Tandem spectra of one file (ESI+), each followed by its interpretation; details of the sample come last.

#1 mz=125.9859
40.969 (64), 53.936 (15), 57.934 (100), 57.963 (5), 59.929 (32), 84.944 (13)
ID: Reads as inorganic or metal-containing ion. Estimated probability 0.80. RT 597 s.

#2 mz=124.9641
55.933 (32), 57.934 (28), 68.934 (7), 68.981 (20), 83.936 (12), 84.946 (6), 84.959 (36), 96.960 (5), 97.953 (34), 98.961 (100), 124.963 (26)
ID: Reads as inorganic or metal-containing ion. Estimated probability 0.80. RT 598 s.

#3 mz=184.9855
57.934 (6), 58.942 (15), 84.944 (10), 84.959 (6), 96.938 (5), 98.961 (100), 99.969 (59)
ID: Reads as inorganic or metal-containing ion. Estimated probability 0.80. RT 599 s.

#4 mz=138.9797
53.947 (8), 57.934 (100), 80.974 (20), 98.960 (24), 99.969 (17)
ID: Reads as inorganic or metal-containing ion. Estimated probability 0.80. RT 595 s.

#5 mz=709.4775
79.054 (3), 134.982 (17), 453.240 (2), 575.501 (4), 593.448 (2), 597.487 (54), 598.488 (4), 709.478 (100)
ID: Composition C38H71NaO8P+; not identified further. RT 586 s.

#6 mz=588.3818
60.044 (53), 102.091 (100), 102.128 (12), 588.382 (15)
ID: By mass alone: 102.128 C6H16N+, 60.044 C2H6NO+. Formula: undetermined. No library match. RT 583 s.

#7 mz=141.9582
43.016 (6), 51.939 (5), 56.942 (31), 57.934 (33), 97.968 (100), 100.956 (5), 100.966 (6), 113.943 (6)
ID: Reads as inorganic or metal-containing ion. Estimated probability 0.80. RT 599 s.

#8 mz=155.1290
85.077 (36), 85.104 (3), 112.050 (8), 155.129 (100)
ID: Ion C7H15N4+, likely [M+H]+ of C7H14N4; structure open. Estimated probability 0.90. RT 589 s.
Assigned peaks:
  85.077: C4H9N2+ (C3H6N2 lost)
  155.129: C7H15N4+ (precursor)

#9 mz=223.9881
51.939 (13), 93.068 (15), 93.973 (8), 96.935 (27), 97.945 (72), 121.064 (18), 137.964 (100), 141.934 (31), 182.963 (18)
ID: Reads as inorganic or metal-containing ion. Estimated probability 0.80. RT 591 s.

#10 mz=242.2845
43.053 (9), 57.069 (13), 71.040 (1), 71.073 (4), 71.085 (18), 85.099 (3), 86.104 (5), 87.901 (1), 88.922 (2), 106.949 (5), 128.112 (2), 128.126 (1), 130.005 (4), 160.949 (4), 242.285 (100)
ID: Composition C16H36N+; not identified further. Class: Organonitrogen compounds. This scan alone may not settle the call. Estimated probability 0.92. RT 592 s.
Assigned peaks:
  43.053: C3H7+ (C13H29N lost)
  57.069: C4H9+ (C12H27N lost)
  71.085: C5H11+ (C11H25N lost)
  242.285: C16H36N+ (precursor)

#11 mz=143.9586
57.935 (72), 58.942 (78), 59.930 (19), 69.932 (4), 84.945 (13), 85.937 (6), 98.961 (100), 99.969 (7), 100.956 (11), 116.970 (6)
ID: Reads as inorganic or metal-containing ion. Estimated probability 0.80. RT 593 s.

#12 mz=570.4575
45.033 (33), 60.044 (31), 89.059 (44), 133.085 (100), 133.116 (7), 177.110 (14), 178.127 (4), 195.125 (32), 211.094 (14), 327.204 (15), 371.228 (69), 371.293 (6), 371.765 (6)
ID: Tentative composition C29H64NO9+. Estimated probability 0.88. RT 575 s.
Assigned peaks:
  45.033: C2H5O+
  89.059: C4H9O2+
  133.085: C6H13O3+
  195.125: C11H17NO2+•
  211.094: C11H15O4+
  371.228: C16H35O9+ (C13H29N lost)

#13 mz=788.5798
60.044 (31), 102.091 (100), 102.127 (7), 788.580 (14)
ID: By mass alone: 102.127 C6H16N+, 60.044 C2H6NO+. Formula: undetermined. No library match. RT 583 s.

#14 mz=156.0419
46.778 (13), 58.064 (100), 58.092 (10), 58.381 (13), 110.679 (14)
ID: Ion C3H11NO4P+, likely [M+H]+ of C3H10NO4P; structure open. This scan alone may not settle the call. Estimated probability 0.84. RT 590 s.
Assigned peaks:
  58.064: C3H8N+ (H3PO4 lost)
Candidates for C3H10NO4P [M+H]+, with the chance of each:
  N-Methylethanolamine phosphate, CNCCOP(=O)(O)O (0.34)
  1-aminopropan-2-yl phosphate, CC(CN)OP(=O)(O)O (0.04)
  something else (0.62)

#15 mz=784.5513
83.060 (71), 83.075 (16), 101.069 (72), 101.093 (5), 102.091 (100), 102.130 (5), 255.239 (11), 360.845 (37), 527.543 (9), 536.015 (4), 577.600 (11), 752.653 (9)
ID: Tentative composition C43H79NO9P+. This scan alone may not settle the call. RT 576 s.

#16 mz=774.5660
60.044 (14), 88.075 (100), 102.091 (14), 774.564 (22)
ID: Probably PS 36:0, C42H82NO10P, as [M+H-H2O]+. This scan alone may not settle the call. Estimated probability 0.75. RT 585 s.
Assigned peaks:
  60.044: C2H6NO+
  88.075: C4H10NO+
  102.091: C5H12NO+
  774.564: C42H81NO9P+ (precursor)

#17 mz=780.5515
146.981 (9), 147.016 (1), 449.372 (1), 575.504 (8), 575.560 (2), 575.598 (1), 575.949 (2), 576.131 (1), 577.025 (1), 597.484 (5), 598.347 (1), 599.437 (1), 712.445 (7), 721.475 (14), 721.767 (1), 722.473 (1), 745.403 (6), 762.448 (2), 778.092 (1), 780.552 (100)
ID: Probably PC 34:2, C42H80NO8P, as [M+Na]+. Estimated probability 0.74. RT 589 s.
Assigned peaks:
  146.981: C2H5NaO4P+
  575.504: C37H67O4+
  598.347: C29H54NNaO8P+ (C13H26 lost)
  721.475: C39H71NaO8P+ (C3H9N lost)
  722.473: C38H70NNaO8P+ (C4H10 lost)
  780.552: C42H80NNaO8P+ (precursor)

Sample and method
Sample origin: Thapsia garganica
Preparation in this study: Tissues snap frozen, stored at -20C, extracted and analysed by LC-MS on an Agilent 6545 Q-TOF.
Dataset: Thapsia Chemical Defense
Keywords: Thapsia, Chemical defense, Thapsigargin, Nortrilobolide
